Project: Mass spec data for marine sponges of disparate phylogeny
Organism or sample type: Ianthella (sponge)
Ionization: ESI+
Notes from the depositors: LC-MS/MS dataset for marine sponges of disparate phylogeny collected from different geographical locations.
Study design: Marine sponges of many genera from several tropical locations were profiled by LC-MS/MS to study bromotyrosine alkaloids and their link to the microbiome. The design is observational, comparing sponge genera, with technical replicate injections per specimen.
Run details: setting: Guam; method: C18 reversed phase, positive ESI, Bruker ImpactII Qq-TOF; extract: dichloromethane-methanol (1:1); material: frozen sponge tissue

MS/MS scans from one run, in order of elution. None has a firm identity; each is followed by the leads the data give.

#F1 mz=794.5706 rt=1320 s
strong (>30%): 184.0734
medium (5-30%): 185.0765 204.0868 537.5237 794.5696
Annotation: Best ion formula, uncertain: C45H81NO8P+. (p = 0.64).
Peak assignments: 794.5696 precursor | 537.5237 C35H69O3+ | 204.0868 C8H14NO5+ | 184.0734 C5H15NO4P+

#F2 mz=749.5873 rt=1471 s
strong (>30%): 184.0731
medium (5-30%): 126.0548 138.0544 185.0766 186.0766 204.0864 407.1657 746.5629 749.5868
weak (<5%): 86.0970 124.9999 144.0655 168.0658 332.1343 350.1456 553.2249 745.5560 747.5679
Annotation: Likely formula C41H82NO8P ([M+H]+, ion C41H83NO8P+). Class: Glycerophospholipids. What was isolated is the M+1 isotope of that ion. (p = 0.78)

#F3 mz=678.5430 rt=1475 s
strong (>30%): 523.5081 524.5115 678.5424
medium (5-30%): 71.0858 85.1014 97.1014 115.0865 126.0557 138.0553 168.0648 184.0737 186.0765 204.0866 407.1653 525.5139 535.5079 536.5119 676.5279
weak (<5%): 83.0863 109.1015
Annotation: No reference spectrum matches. No confident formula. By mass alone: 138.0553 C7H8NO2+, 115.0865 C5H11N2O+, 97.1014 C7H13+, 85.1014 C6H13+, 71.0858 C5H11+.

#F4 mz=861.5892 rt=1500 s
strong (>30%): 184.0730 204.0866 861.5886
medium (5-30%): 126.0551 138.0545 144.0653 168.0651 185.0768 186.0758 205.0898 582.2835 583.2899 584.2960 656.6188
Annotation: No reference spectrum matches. No confident formula. By mass alone: 144.0653 C6H10NO3+, 126.0551 C6H8NO2+.
